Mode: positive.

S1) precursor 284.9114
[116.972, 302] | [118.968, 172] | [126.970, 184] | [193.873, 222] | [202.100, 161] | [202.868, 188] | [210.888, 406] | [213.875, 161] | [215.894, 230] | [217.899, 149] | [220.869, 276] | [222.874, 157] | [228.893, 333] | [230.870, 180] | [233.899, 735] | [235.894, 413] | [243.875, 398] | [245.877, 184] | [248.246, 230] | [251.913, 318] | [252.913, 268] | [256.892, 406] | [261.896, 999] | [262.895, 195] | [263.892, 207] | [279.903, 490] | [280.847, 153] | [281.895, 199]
Reads as inorganic or metal-containing ion. This scan alone may not settle the call. Confidence 0.77. Observed at 532 s.

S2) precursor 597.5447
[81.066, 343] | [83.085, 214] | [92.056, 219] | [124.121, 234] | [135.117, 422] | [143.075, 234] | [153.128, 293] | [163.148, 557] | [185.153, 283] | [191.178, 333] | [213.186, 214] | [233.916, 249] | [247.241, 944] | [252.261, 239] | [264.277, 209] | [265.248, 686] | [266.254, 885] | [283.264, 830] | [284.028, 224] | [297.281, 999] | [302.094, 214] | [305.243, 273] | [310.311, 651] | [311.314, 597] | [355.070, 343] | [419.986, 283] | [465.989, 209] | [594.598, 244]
Ion formula probably C37H73O5+. Much of the strong signal is not assigned to this ion. Observed at 533 s.

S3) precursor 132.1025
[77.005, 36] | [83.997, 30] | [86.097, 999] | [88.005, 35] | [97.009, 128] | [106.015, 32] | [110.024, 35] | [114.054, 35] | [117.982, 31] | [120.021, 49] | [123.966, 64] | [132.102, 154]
Ion C6H14NO2+, likely [M+H]+ of C6H13NO2; structure open. Likely class: Carboxylic acids and derivatives. This scan alone may not settle the call. Confidence 0.93. Observed at 533 s.
Annotated peaks: m/z 132.102 C6H14NO2+ (precursor); m/z 86.097 C5H12N+ (CH2O2 lost)
Candidates for C6H13NO2 [M+H]+, with the chance of each: Leucine, CC(C)CC(N)C(=O)O: 0.47; Isoleucine, CCC(C)C(N)C(=O)O: 0.06; none of these: 0.47

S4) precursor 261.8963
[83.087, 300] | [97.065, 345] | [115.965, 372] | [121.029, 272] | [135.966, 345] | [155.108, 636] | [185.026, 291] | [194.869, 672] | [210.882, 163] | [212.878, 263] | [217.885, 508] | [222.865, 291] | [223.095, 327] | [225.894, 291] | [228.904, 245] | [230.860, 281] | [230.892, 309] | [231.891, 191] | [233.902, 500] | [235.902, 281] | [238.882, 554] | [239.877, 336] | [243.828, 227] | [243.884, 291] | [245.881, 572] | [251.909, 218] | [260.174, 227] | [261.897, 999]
Losses from the precursor: CO to 233.902. Observed at 535 s.

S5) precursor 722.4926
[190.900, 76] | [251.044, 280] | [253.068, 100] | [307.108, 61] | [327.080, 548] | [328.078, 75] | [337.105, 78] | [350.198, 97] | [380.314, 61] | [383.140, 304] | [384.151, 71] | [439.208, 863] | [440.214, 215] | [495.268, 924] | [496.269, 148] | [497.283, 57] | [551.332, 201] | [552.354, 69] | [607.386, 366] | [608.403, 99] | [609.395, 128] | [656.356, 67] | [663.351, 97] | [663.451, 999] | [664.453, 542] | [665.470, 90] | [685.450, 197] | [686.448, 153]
Ion formula probably C44H69NO5P+. Confidence 0.58. Observed at 542 s.
Annotated peaks: m/z 686.448 C44H63O4P+•; m/z 665.470 C42H66O4P+ (C2H3NO lost); m/z 664.453 C41H63NO4P+ (C3H6O lost); m/z 663.451 C42H64O4P+ (C2H5NO lost); m/z 609.395 C37H56NO4P+•; m/z 551.332 C34H48O4P+; m/z 497.283 C30H42O4P+; m/z 495.268 C30H40O4P+; m/z 383.140 C22H24O4P+; m/z 307.108 C16H20O4P+

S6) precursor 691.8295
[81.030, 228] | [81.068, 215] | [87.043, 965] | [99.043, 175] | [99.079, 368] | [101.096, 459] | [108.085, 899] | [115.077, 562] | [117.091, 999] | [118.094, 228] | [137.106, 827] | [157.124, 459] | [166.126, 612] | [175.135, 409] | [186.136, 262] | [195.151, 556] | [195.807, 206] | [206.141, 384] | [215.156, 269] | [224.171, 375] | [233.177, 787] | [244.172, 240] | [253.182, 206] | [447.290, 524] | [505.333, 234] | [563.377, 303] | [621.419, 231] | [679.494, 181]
Low-mass fragments fit 87.043 C4H7O2+. Observed at 543 s.

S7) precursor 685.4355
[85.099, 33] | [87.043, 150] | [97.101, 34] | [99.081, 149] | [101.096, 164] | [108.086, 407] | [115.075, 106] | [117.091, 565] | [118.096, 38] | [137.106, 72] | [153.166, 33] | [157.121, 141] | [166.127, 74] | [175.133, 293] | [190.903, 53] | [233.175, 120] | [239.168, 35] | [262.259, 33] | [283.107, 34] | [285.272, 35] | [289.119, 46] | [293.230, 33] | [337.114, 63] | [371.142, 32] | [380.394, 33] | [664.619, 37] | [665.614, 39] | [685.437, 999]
The ion is C42H63NaO4P+. This ion alone may not settle the call. Observed at 546 s.

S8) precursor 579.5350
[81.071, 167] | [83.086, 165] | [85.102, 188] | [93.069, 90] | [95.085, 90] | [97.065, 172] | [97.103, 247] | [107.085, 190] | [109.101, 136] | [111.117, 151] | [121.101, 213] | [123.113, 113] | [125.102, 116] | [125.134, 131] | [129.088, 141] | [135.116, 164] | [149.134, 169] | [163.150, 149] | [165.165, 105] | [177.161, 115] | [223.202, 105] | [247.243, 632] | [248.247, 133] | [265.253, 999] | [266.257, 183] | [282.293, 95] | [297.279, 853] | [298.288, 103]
Ion formula probably C37H71O4+. Confidence 0.61. Observed at 550 s.
Annotated peaks: m/z 297.279 C19H37O2+; m/z 265.253 C18H33O+; m/z 247.243 C18H31+; m/z 165.165 C12H21+; m/z 149.134 C11H17+; m/z 135.116 C10H15+; m/z 121.101 C9H13+; m/z 111.117 C8H15+; m/z 109.101 C8H13+; m/z 107.085 C8H11+; m/z 97.065 C6H9O+; m/z 95.085 C7H11+; m/z 93.069 C7H9+; m/z 85.102 C6H13+; m/z 83.086 C6H11+

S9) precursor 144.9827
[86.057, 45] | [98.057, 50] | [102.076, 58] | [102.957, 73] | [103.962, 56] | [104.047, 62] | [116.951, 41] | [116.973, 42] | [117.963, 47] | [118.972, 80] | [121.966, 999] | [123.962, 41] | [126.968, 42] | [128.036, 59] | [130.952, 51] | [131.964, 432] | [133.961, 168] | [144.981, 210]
Reads as inorganic or metal-containing ion. Confidence 0.80. Observed at 551 s.

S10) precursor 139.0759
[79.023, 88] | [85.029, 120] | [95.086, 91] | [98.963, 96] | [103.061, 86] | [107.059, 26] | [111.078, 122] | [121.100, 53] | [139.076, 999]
Ion formula probably C8H11O2+. Observed at 554 s.

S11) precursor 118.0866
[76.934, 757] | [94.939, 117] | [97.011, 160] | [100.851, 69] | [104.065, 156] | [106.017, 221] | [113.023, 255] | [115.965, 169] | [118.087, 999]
Ion formula probably C5H12NO2+. This scan alone may not settle the call. Observed at 554 s.

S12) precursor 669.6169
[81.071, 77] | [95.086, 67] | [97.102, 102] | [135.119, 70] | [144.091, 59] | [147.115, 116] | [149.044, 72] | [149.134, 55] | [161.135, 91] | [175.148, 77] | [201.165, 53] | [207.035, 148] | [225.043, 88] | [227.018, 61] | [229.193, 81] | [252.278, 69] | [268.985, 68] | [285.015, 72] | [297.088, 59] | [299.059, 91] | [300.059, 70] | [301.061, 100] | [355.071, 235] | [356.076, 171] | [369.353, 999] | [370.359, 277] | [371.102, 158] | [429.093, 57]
Ion formula probably C45H81O3+. Observed at 555 s.

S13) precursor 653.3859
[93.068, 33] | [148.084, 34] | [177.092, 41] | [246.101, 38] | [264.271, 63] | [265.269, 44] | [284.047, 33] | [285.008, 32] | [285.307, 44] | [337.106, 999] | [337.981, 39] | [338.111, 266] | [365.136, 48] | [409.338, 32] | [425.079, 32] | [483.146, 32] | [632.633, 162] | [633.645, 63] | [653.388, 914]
Ion formula probably C35H57O11+. This scan alone may not settle the call. Confidence 0.76. Observed at 560 s.
Annotated peaks: m/z 653.388 C35H57O11+ (precursor); m/z 337.106 C20H17O5+; m/z 177.092 C11H13O2+

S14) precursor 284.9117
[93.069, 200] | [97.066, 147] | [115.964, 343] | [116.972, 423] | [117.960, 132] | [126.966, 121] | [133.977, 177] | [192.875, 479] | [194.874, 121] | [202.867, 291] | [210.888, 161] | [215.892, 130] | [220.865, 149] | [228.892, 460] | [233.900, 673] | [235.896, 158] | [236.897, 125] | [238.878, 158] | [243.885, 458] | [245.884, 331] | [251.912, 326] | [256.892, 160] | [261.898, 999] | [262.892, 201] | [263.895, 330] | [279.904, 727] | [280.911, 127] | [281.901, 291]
Reads as inorganic or metal-containing ion. This scan alone may not settle the call. Confidence 0.77. Observed at 563 s.

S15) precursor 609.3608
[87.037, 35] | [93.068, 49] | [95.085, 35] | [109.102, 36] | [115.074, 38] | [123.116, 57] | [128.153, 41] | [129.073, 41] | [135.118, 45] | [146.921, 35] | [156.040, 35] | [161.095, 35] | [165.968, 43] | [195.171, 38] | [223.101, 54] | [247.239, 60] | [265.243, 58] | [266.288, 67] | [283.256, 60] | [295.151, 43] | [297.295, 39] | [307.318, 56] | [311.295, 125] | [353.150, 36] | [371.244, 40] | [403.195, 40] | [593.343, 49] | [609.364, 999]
Low-mass fragments fit 135.118 C10H15+, 109.102 C8H13+. Observed at 569 s.

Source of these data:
Instrument: maXis
Run type: blank
Data set: CMI - UVA Fecal Metabolomics 10.11.2018
